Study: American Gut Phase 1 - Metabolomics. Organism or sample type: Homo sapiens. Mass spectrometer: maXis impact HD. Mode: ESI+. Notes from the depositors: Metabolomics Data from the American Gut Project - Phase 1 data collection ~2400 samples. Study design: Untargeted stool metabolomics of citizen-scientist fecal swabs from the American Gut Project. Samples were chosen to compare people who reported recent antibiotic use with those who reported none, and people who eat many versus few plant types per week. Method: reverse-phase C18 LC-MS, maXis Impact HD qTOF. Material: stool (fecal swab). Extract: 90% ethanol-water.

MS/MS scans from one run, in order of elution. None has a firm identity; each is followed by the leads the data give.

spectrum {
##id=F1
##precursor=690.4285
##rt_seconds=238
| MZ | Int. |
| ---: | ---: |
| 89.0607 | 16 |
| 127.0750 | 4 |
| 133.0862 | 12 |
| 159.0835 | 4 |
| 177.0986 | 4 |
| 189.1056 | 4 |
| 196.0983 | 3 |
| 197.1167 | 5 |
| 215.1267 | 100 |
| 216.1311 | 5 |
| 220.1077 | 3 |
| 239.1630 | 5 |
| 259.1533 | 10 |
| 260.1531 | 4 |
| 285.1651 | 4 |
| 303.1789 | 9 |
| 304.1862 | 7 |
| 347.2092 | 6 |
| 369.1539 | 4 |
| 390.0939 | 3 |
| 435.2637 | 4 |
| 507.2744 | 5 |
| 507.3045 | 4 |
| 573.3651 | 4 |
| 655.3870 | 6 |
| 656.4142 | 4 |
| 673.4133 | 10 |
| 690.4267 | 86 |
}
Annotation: Likely formula C31H60O15 ([M+NH4]+, ion C31H64NO15+). This scan alone may not settle the call. (p = 0.88).
Ranked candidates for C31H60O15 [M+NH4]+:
- 16% O=C(O)CCCCCCCC(=O)OCCOCCOCCOCCOCCOCCOCCOCCOCCOCCOCCO (in silico)
- 84% something else

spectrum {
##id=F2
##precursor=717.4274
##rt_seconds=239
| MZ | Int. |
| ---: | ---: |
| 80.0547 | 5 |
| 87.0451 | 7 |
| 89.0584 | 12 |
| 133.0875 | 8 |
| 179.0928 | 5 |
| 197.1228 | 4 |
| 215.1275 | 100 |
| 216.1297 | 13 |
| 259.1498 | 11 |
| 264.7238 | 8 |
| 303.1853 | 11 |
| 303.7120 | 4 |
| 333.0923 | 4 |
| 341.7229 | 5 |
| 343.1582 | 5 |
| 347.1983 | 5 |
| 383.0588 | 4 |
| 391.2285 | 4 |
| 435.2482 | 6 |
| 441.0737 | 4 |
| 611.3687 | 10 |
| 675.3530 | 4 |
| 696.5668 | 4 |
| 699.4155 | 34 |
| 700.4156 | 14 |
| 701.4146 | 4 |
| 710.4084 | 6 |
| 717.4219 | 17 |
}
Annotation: Likely formula C33H64O16 ([M+H]+, ion C33H65O16+). This scan alone may not settle the call. (p = 0.91).
Ranked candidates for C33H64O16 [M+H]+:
- 19% O=C(O)CCCCCCCC(=O)OCCOCCOCCOCCOCCOCCOCCOCCOCCOCCOCCOCCO (in silico)
- 81% something else

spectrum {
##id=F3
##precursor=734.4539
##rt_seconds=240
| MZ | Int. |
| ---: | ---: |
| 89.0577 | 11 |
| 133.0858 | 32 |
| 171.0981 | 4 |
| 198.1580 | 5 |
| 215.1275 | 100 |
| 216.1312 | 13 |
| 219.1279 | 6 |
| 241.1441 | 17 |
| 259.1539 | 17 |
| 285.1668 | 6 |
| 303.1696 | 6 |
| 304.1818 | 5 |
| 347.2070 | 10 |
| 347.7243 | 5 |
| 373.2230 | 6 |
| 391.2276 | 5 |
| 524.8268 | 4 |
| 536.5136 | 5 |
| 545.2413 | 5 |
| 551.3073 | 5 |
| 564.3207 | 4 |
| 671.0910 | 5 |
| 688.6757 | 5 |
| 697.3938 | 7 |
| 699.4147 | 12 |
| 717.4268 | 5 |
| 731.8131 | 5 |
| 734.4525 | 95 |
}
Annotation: Likely formula C33H64O16 ([M+NH4]+, ion C33H68NO16+). This scan alone may not settle the call. (p = 0.88).
Ranked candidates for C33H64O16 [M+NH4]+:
- 16% O=C(O)CCCCCCCC(=O)OCCOCCOCCOCCOCCOCCOCCOCCOCCOCCOCCOCCO (in silico)
- 84% something else

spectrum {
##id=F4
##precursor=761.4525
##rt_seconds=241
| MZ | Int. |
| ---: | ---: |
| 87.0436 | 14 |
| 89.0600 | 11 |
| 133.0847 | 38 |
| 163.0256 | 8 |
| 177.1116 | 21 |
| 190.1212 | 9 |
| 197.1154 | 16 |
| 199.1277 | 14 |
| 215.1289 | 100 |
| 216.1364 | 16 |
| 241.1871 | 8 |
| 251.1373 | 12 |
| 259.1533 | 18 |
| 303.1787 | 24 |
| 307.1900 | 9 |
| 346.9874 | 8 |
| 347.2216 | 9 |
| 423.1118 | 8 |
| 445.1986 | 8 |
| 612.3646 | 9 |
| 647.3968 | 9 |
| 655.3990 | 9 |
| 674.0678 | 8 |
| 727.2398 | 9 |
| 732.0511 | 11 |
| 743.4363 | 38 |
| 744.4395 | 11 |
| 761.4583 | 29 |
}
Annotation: Likely formula C35H68O17 ([M+H]+, ion C35H69O17+). This scan alone may not settle the call. (p = 0.86).
Ranked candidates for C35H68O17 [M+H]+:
- 15% O=C(O)CCCCCCCC(=O)OCCOCCOCCOCCOCCOCCOCCOCCOCCOCCOCCOCCOCCO (in silico)
- 85% something else

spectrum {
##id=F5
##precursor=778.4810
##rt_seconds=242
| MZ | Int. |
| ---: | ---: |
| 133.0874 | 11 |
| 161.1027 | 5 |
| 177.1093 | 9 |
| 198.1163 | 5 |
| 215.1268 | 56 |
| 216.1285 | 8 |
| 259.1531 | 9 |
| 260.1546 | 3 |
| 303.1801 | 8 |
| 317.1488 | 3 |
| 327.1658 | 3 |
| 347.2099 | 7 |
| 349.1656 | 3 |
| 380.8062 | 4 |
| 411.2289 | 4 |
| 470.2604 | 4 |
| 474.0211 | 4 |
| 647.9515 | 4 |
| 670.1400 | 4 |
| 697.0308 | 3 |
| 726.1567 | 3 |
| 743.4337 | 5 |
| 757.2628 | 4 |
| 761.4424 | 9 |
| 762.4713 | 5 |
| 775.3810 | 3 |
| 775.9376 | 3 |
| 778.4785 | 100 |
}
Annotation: Likely formula C35H68O17 ([M+NH4]+, ion C35H72NO17+). This scan alone may not settle the call. (p = 0.90).
Ranked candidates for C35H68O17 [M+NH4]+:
- 17% O=C(O)CCCCCCCC(=O)OCCOCCOCCOCCOCCOCCOCCOCCOCCOCCOCCOCCOCCO (in silico)
- 83% something else

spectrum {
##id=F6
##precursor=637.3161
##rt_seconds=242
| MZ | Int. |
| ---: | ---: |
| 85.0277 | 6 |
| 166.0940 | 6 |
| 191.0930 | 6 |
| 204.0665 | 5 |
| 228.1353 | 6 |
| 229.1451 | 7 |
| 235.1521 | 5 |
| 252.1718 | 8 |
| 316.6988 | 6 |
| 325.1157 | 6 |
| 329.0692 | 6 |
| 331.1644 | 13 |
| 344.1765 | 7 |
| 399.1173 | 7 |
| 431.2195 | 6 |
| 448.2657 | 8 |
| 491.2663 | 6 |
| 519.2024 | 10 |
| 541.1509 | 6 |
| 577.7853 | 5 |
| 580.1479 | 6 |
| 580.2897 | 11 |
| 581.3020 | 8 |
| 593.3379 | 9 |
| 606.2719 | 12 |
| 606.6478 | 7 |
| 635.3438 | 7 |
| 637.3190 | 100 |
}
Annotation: Main product ions: 606.2719 C32H40N5O5S+, 519.2024 C28H31N4O4S+, 448.2657 C29H38NOS+, 229.1451 C13H17N4+, 191.0930 C9H11N4O+, 85.0277 C4H5O2+. Best ion formula, uncertain: C33H45N6O5S+. (p = 0.58).
Ranked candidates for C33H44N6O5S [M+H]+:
- 19% CNC(=O)NC(CCN1CCOCC1)C(=O)NC(CCC(Cc1ccccc1)NC(=O)OCc1cncs1)Cc1ccccc1
- 81% something else

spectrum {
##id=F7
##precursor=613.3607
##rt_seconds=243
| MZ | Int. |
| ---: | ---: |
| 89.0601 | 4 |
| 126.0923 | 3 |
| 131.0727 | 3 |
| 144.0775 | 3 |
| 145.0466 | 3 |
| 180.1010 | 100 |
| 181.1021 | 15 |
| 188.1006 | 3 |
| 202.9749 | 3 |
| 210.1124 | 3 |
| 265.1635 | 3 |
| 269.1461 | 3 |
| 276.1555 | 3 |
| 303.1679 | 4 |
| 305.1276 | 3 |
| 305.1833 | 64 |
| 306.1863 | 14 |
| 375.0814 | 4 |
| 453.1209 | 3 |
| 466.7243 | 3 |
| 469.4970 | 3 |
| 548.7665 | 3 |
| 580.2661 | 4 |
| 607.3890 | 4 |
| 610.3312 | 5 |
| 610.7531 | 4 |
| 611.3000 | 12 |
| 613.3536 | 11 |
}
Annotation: Best ion formula, uncertain: C33H49N4O7+. (p = 0.70)

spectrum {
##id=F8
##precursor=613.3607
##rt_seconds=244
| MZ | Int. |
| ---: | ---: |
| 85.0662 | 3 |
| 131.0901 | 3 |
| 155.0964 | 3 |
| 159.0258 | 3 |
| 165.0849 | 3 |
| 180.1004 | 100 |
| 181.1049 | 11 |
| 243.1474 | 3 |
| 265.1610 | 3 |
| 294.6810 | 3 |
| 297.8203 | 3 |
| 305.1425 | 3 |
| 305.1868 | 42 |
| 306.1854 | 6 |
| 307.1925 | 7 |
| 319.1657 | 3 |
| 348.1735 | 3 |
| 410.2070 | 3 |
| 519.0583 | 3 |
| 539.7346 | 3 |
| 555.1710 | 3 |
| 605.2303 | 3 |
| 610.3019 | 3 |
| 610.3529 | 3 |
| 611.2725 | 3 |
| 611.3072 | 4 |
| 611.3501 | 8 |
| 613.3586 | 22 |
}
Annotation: Best ion formula, uncertain: C33H49N4O7+. (p = 0.70)

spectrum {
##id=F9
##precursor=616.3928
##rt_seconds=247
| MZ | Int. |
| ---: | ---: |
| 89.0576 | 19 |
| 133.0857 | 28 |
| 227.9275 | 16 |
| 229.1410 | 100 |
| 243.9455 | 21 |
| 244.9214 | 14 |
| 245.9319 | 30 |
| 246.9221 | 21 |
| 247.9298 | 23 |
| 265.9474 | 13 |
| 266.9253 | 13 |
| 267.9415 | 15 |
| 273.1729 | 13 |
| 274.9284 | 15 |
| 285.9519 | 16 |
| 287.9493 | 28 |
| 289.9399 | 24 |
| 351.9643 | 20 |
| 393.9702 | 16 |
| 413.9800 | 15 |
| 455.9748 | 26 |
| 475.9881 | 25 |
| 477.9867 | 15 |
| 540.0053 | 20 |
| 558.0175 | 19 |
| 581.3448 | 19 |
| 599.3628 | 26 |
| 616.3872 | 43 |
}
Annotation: Best ion formula, uncertain: C28H58NO13+. This scan alone may not settle the call. Much of the strong signal is not assigned to this ion.

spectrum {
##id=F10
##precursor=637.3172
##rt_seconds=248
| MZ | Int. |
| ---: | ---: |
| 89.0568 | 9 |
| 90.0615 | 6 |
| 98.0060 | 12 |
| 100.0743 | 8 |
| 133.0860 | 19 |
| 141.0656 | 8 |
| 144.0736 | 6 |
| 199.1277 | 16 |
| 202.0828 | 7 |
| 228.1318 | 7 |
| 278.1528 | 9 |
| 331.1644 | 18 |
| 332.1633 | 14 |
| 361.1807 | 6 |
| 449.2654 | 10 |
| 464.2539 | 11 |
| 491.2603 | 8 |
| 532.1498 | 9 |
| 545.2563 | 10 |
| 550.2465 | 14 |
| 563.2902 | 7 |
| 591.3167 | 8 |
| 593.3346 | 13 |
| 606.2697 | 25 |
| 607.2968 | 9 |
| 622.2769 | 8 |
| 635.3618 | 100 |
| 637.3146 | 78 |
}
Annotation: Assigned ions: 606.2697 C32H40N5O5S+, 550.2465 C29H36N5O4S+, 141.0656 C6H9N2O2+, 98.0060 C4H4NS+. Best ion formula, uncertain: C33H45N6O5S+.

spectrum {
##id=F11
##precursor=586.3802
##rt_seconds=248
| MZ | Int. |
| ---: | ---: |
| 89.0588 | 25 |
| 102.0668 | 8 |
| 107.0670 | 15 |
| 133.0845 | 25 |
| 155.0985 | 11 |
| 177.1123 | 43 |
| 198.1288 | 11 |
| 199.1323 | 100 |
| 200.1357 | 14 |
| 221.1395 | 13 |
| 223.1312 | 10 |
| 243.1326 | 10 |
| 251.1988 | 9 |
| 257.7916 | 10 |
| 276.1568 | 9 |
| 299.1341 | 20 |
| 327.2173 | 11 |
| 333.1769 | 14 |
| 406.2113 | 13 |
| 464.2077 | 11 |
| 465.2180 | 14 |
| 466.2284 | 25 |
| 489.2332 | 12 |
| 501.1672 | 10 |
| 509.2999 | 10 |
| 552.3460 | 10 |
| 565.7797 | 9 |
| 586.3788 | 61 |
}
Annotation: Likely formula C27H52O12 ([M+NH4]+, ion C27H56NO12+). This scan alone may not settle the call. (p = 0.73)

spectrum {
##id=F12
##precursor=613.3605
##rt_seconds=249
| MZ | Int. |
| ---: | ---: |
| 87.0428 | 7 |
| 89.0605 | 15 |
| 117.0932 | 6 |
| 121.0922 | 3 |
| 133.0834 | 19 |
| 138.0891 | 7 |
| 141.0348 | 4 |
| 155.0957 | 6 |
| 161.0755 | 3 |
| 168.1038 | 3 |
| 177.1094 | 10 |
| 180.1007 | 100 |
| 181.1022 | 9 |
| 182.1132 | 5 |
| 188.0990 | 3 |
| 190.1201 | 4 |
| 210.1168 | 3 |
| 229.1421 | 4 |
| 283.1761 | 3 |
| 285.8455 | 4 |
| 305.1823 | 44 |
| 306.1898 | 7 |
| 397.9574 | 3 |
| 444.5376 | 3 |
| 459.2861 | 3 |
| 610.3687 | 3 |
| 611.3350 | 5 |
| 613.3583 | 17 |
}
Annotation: Best ion formula, uncertain: C33H49N4O7+. This scan alone may not settle the call. (p = 0.82)

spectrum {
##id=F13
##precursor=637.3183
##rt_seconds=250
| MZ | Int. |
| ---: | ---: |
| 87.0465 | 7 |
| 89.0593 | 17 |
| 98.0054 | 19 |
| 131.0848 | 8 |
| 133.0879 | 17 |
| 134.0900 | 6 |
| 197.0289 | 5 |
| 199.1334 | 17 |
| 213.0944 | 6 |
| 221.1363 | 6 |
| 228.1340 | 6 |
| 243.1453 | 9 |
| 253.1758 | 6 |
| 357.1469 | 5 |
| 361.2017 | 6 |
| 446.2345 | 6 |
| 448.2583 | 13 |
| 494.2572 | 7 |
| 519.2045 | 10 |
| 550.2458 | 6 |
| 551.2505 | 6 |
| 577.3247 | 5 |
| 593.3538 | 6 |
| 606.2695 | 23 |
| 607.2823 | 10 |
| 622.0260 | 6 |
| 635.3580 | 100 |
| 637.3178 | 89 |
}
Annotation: Best ion formula, uncertain: C28H54KO13+. This ion alone may not settle the call.

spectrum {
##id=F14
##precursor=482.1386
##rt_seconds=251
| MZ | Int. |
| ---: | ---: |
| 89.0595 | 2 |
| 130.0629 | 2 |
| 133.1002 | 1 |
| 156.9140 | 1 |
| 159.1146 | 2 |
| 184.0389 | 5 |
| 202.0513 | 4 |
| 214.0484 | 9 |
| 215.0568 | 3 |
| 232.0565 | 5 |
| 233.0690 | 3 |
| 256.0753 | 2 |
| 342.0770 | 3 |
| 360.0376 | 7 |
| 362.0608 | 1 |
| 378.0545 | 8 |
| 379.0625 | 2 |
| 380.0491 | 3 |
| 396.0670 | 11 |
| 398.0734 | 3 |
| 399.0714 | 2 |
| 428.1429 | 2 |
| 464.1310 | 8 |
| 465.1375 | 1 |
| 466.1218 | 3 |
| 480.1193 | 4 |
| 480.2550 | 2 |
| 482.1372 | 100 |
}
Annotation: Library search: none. Ranked ion formulas (unconfirmed): C20H24N3O11+ 0.16. Small ions: 133.1002 C10H13+, 89.0595 C4H9O2+. Often a marker: 89.0595 (polyethylene glycol unit); isomers are possible.

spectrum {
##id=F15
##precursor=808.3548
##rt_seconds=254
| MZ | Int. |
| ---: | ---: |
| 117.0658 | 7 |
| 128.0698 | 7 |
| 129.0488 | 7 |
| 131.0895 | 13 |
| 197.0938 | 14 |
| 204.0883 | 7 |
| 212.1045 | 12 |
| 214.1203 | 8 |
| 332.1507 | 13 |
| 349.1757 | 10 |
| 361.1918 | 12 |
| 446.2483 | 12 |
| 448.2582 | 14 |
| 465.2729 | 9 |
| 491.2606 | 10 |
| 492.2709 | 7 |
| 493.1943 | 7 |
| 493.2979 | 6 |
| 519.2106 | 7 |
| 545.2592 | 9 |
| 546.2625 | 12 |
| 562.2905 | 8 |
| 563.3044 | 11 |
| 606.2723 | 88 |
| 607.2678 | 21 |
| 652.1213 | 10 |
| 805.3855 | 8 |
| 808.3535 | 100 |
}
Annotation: Likely formula C40H53N7O7S2 ([M+H]+, ion C40H54N7O7S2+). This scan alone may not settle the call. (p = 0.72)
